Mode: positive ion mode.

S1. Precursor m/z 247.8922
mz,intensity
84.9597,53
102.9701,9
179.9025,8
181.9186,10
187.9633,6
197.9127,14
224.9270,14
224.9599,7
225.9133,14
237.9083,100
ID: Reads as inorganic or metal-containing ion. Eluted at 7.0 min.

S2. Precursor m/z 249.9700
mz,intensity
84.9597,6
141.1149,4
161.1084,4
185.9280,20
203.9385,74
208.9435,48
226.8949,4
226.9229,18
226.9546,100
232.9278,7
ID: Reads as inorganic or metal-containing ion. Eluted at 7.0 min.

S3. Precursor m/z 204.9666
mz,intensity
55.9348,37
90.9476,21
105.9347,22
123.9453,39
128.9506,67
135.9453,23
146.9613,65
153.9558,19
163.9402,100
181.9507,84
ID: Reads as inorganic or metal-containing ion. Eluted at 7.1 min.

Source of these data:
Instrument: Q Exactive
Run type: blank
Method: Luna 1.6 um C18 PS
Data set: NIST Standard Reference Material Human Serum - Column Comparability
Tags: GNPS, NIST, Serum, Chromatography
